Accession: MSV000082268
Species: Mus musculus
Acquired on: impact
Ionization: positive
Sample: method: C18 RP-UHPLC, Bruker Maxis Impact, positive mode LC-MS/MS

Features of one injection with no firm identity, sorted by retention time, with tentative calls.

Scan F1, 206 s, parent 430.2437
# ++++ [>50%]
216.1233 [C10H18NO4+]
# +++ [15-50%]
115.0365 / 123.1166 [C9H15+] / 159.0647 [C7H11O4+ from *CCOC(=O)CCC(=O)OC]
# ++ [4-15%]
81.0696 [C6H9+] / 84.0799 [C5H10N+ tetrahydropyridinium (piperidine type)] / 99.0440 [C5H7O2+] / 102.0898 [C5H12NO+] / 217.1277 / 242.1345 / 430.2377 [C21H36NO8+ precursor]
Call: [M+H]+ of C21H35NO8, probably COC(=O)CCC(=O)OCCN1C(C)(C)CC(OC(=O)CCC(=O)OC)CC1(C)C. Likely class: Carboxylic acids and derivatives.
Ranked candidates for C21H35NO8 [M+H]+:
- COC(=O)CCC(=O)OCCN1C(C)(C)CC(OC(=O)CCC(=O)OC)CC1(C)C 0.78
- not listed 0.22

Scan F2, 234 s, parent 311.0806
# ++++ [>50%]
156.0762 [C6H10N3O2+ from *Nc1cc(OC)nc(OC)n1]
# +++ [15-50%]
108.0435 [C6H6NO+] / 156.0107 [C6H6NO2S+ from *S(=O)(=O)c1ccc(N)cc1]
# ++ [4-15%]
92.0490 [C6H6N+ from *c1ccc(N)cc1] / 127.0491 [C5H7N2O2+] / 141.0524 / 154.0602 [C6H8N3O2+ from *Nc1cc(OC)nc(OC)n1] / 155.0680 / 157.0487 [C7H9O4+] / 157.0795 / 173.0576 / 218.0222 [C6H8N3O4S+ from *S(=O)(=O)Nc1cc(OC)nc(OC)n1] / 245.1031 [C12H13N4O2+ (loss of H2O2S)] / 311.0803 [C12H15N4O4S+ precursor]
# + [<4%]
230.0787
Call: [M+H]+ of C12H14N4O4S, probably Sulfadimethoxine, COc1cc(NS(=O)(=O)c2ccc(N)cc2)nc(OC)n1. Likely class: Benzene and substituted derivatives.
Ranked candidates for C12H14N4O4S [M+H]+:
- Sulfadimethoxine, COc1cc(NS(=O)(=O)c2ccc(N)cc2)nc(OC)n1 0.79
- sulphamoprine, COc1cc(OC)nc(NS(=O)(=O)c2ccc(N)cc2)n1 0.09
- Sulfadoxine, COc1ncnc(NS(=O)(=O)c2ccc(N)cc2)c1OC 0.05
- not listed 0.07

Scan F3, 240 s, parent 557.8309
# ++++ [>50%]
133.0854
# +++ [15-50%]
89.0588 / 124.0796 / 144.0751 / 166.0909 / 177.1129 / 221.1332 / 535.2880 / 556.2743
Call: Low-mass fragments fit 144.0751 C5H10N3O2+, 89.0588 C4H9O2+. No confident formula. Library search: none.

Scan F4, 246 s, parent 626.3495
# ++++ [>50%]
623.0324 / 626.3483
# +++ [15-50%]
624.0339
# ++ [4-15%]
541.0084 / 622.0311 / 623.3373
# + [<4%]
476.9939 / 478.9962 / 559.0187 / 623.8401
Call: Best ion formula, uncertain: C32H52NO11+. This scan alone may not settle the call. Much of the strong signal is not assigned to this ion.

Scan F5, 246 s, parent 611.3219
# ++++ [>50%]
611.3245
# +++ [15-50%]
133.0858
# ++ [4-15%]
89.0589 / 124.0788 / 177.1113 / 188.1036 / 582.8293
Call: Low-mass fragments fit 89.0589 C4H9O2+. Ranked ion formulas (unconfirmed): C35H47O9+, score 0.09. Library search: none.

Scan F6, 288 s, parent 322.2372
# ++++ [>50%]
290.2113 [C18H28NO2+ (loss of CH4O)] / 322.2379 [C19H32NO3+ precursor]
# ++ [4-15%]
136.0734 / 179.1294 [C11H17NO+•] / 262.2150 [C17H28NO+ (loss of C2H4O2)] / 291.2138
# + [<4%]
122.0585 [C7H8NO+] / 123.0657 / 178.1237 / 192.1367 [C12H18NO+] / 206.1564 / 263.2243 / 292.2190
Call: [M+H]+ of C19H31NO3; a weak lead is methyl 12-(5-hydroxy-6-methyl-2-pyridinyl)dodecanoate, COC(=O)CCCCCCCCCCCc1ccc(O)c(C)n1 or something close to it.
Ranked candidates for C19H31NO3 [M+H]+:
- methyl 12-(5-hydroxy-6-methyl-2-pyridinyl)dodecanoate, COC(=O)CCCCCCCCCCCc1ccc(O)c(C)n1 0.27
- not listed 0.73

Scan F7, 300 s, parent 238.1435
# ++++ [>50%]
178.1220 [C11H16NO+ (loss of C2H4O2)]
# +++ [15-50%]
136.1111 [C9H14N+] / 148.0753 [C9H10NO+ (loss of C4H10O2)]
# ++ [4-15%]
109.0644 [C7H9O+] / 119.0849 [C9H11+] / 121.0895 / 150.1278 [C10H16N+ (loss of C3H4O3)] / 179.1261 / 238.1429 [C13H20NO3+ precursor]
# + [<4%]
149.0793
Call: Ion C13H20NO3+, likely [M+H]+ of C13H19NO3; structure open.

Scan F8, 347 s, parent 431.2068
# ++++ [>50%]
133.0643 [C9H9O+]
# +++ [15-50%]
119.0860 [C9H11+] / 134.0678 / 135.0792 [C9H11O+]
# ++ [4-15%]
107.0908 / 120.0895 / 151.0751 [C9H11O2+]
Call: Ion C24H31O7+, likely [M+H]+ of C24H30O7; structure open.

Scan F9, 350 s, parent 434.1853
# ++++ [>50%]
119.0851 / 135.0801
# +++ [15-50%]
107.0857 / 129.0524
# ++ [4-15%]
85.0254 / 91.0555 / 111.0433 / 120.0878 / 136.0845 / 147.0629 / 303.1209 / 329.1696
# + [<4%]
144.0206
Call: Low-mass fragments fit 119.0851 C9H11+, 107.0857 C8H11+. No confident formula. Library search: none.

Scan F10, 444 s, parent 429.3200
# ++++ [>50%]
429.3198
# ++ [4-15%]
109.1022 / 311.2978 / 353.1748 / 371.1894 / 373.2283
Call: Best ion formula, uncertain: C24H45O6+. This scan alone may not settle the call.

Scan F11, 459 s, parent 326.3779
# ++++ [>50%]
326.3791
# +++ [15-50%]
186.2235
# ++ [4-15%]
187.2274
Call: Best ion formula, uncertain: C22H48N+.

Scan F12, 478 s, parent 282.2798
# ++++ [>50%]
69.0695 [C5H9+] / 83.0853 [C6H11+] / 93.0697 [C7H9+] / 95.0848 [C7H11+] / 97.0646 [C6H9O+] / 97.1009 [C7H13+] / 100.0755 [C5H10NO+] / 107.0859 [C8H11+] / 109.1012 [C8H13+] / 111.0793 [C7H11O+] / 114.0900 [C6H12NO+] / 121.1008 [C9H13+] / 135.1169 [C10H15+] / 240.2687 [C16H34N+ (loss of C2H2O)] / 282.2800 [C18H36NO+ precursor]
# +++ [15-50%]
67.0546 [C5H7+] / 79.0546 [C6H7+] / 81.0700 [C6H9+] / 86.0603 [C4H8NO+] / 100.1107 [C6H14N+] / 111.1163 [C8H15+] / 125.0970 / 128.1073 [C7H14NO+] / 139.1111 [C9H15O+] / 142.1228 [C8H16NO+] / 149.1320 [C11H17+] / 153.1271 [C10H17O+] / 156.1374 [C9H18NO+] / 163.1474 / 167.1417 [C11H19O+] / 177.1631 / 184.1702 / 247.2415 [C18H31+ (loss of H2O + NH3)] / 265.2519 [C18H33O+ (loss of NH3)]
# ++ [4-15%]
96.0870 / 123.1176
Call: A weak lead: FA 18:1 amide, C18H35NO, [M+H]+.

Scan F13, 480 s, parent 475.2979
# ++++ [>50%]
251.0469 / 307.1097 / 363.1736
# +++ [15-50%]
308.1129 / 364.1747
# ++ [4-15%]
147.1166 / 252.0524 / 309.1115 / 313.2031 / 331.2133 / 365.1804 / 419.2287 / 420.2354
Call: Ion C28H44O4P+, likely [M+H]+ of C28H43O4P; structure open.

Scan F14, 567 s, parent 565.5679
# ++++ [>50%]
282.2796 [C18H36NO+] / 310.3105 [C20H40NO+]
# +++ [15-50%]
283.2831 / 299.3061 [C18H39N2O+] / 311.3168 / 327.3383
# ++ [4-15%]
281.2950 [C18H37N2+] / 300.3102 / 309.3281 / 565.5698 [C36H73N2O2+ precursor]
# + [<4%]
328.3417 / 563.3799
Call: [M+H]+ of C36H72N2O2; probably N-[2-(hexadecanoylamino)ethyl]octadecanamide, CCCCCCCCCCCCCCCCCC(=O)NCCNC(=O)CCCCCCCCCCCCCCC or a near isomer.
Ranked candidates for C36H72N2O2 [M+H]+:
- N-[2-(hexadecanoylamino)ethyl]octadecanamide, CCCCCCCCCCCCCCCCCC(=O)NCCNC(=O)CCCCCCCCCCCCCCC 0.73
- not listed 0.27

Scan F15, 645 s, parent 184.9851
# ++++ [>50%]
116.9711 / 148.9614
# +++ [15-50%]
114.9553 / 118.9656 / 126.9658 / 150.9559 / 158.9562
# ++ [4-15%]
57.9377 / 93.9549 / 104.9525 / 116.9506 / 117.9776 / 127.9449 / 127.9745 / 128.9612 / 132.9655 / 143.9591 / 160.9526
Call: Reads as inorganic or metal-containing ion.
